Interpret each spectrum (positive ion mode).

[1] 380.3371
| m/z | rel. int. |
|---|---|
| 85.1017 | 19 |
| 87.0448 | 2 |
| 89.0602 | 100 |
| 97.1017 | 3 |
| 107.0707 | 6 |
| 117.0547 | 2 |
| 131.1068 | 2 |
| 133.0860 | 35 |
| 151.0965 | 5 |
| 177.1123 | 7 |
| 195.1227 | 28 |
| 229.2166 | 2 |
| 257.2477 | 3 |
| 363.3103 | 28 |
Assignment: [M+NH4]+ of C20H42O5; probably 3,6,9,12-Tetraoxatetracosan-1-ol, CCCCCCCCCCCCOCCOCCOCCOCCO or a near isomer. Likely class: Organooxygen compounds. Elutes at 654 s.
Possible structures for C20H42O5 [M+NH4]+ (probability): 3,6,9,12-Tetraoxatetracosan-1-ol, CCCCCCCCCCCCOCCOCCOCCOCCO (0.83); 2-[2-[2-[2-(3-methylundecoxy)ethoxy]ethoxy]ethoxy]ethanol, CCCCCCCCC(C)CCOCCOCCOCCOCCO (0.06); not listed (0.11)
Peak formulas, by exact mass: 85.1017 = C6H13+; 107.0707 = C4H11O3+; 151.0965 = C6H15O4+; 195.1227 = C8H19O5+ (C12H27N lost)

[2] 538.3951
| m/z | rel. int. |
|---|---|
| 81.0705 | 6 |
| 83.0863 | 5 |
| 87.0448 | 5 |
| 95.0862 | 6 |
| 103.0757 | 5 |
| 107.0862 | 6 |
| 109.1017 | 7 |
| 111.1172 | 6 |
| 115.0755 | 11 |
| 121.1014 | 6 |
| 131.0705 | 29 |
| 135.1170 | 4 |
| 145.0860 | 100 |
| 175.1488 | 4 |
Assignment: Ranked ion formulas (unconfirmed): C27H56NO9+ (86% of fragment height). Top candidate: [M+NH4]+ of C27H52O9. Assuming C27H56NO9+: assigned ions: 145.0860 C7H13O3+, 131.0705 C6H11O3+, 121.1014 C9H13+, 115.0755 C6H11O2+, 111.1172 C8H15+, 109.1017 C8H13+, 107.0862 C8H11+, 103.0757 C5H11O2+, 95.0862 C7H11+, 87.0448 C4H7O2+, 83.0863 C6H11+, 81.0705 C6H9+. Elutes at 665 s.

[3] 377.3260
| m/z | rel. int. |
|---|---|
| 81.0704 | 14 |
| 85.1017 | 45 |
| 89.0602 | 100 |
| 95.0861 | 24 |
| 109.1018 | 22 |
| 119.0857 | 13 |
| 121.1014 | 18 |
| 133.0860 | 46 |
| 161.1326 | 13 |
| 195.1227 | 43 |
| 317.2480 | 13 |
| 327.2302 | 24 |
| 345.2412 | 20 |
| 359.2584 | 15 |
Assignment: [M+H]+ of C21H44O5; a weak lead is 2-[2-[2-(2-tridecoxyethoxy)ethoxy]ethoxy]ethanol, CCCCCCCCCCCCCOCCOCCOCCOCCO or something close to it. Likely class: Organooxygen compounds. Elutes at 659 s.
Possible structures for C21H44O5 [M+H]+ (probability): 2-[2-[2-(2-tridecoxyethoxy)ethoxy]ethoxy]ethanol, CCCCCCCCCCCCCOCCOCCOCCOCCO (0.55); not listed (0.45)
Peak formulas, by exact mass: 81.0704 = C6H9+; 85.1017 = C6H13+; 95.0861 = C7H11+; 109.1018 = C8H13+; 119.0857 = C9H11+; 121.1014 = C9H13+; 161.1326 = C12H17+; 195.1227 = C8H19O5+ (C13H26 lost)

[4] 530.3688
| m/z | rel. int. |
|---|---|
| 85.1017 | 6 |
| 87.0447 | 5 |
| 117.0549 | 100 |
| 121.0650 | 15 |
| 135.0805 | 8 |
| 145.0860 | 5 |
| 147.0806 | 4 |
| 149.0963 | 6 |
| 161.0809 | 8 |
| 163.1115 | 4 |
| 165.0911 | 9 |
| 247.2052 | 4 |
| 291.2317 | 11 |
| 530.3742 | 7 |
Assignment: [M+NH4]+ of C28H48O8; a weak lead is CCCCCCCCCc1ccc(OCCOCCOCCOCCOCCOCC(=O)OC)cc1 or something close to it. Elutes at 654 s.
Possible structures for C28H48O8 [M+NH4]+ (probability): CCCCCCCCCc1ccc(OCCOCCOCCOCCOCCOCC(=O)OC)cc1 (0.27); CCCCCCC(C)(C)c1ccc(OCCOCCOCCOCCOCCOCC(=O)OC)cc1 (in silico) (0.09); not listed (0.64)
Peak formulas, by exact mass: 85.1017 = C6H13+; 87.0447 = C4H7O2+; 117.0549 = C5H9O3+; 121.0650 = C8H9O+; 135.0805 = C9H11O+; 145.0860 = C7H13O3+; 147.0806 = C10H11O+; 149.0963 = C10H13O+; 161.0809 = C7H13O4+; 163.1115 = C11H15O+; 165.0911 = C10H13O2+; 530.3742 = precursor

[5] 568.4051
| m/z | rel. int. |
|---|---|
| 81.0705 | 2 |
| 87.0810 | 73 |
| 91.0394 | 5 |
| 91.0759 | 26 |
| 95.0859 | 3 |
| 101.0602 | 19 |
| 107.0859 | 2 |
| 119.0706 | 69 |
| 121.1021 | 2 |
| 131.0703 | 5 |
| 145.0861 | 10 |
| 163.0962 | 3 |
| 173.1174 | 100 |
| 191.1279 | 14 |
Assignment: Ranked ion formulas (unconfirmed): C28H58NO10+ (93% of fragment height). Top candidate: [M+NH4]+ of C28H54O10. Assuming C28H58NO10+: assigned ions: 191.1279 C9H19O4+, 173.1174 C9H17O3+, 145.0861 C7H13O3+, 131.0703 C6H11O3+, 119.0706 C5H11O3+, 101.0602 C5H9O2+, 91.0759 C4H11O2+, 91.0394 C3H7O3+, 87.0810 C5H11O+. Elutes at 661 s.

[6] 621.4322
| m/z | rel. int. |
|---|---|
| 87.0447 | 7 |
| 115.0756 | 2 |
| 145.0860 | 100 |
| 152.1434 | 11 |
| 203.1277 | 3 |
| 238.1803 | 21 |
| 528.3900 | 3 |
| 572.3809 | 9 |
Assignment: By mass alone: 145.0860 C7H13O3+, 87.0447 C4H7O2+. Elutes at 656 s.

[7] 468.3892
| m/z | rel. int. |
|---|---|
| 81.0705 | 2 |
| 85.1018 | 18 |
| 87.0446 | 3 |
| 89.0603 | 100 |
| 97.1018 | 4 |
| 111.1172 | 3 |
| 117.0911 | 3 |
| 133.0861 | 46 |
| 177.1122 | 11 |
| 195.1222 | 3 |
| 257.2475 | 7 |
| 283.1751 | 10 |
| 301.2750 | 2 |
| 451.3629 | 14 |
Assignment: Ion C24H54NO7+, likely [M+NH4]+ of C24H50O7; structure open. Elutes at 658 s.
Possible structures for C24H50O7 [M+NH4]+ (probability): Hexaethylene glycol monododecyl ether, CCCCCCCCCCCCOCCOCCOCCOCCOCCOCCO (0.38); CCCCCCCCCCC(C)OCCOCCOCCOCCOCCOCCO (in silico) (0.05); not listed (0.57)
Peak formulas, by exact mass: 85.1018 = C6H13+; 257.2475 = C16H33O2+; 283.1751 = C12H27O7+ (C12H27N lost)

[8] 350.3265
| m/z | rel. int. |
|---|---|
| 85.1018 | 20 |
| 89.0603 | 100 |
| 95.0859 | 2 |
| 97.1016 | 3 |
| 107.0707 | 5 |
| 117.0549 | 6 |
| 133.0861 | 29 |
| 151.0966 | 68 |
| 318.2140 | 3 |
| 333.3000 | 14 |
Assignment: [M+NH4]+ of C19H40O4; a weak lead is 2-[2-(2-tridecoxyethoxy)ethoxy]ethanol, CCCCCCCCCCCCCOCCOCCOCCO or something close to it. Likely class: Organooxygen compounds. Elutes at 665 s.
Possible structures for C19H40O4 [M+NH4]+ (probability): 2-[2-(2-tridecoxyethoxy)ethoxy]ethanol, CCCCCCCCCCCCCOCCOCCOCCO (0.55); 2-[2-[2-(11-methyldodecoxy)ethoxy]ethoxy]ethanol, CC(C)CCCCCCCCCCOCCOCCOCCO (0.07); not listed (0.38)
Peak formulas, by exact mass: 85.1018 = C6H13+; 107.0707 = C4H11O3+; 117.0549 = C5H9O3+; 151.0966 = C6H15O4+ (C13H29N lost)

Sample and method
Source given for the study: environmental samples
Mass spectrometer: Q Exactive
Preparation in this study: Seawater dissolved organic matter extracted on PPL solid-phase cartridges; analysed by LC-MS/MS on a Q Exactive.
Run details: material: seawater dissolved organic matter (PPL extract); extract: PPL solid phase extraction; setting: coastal survey (MBHUI)
Title: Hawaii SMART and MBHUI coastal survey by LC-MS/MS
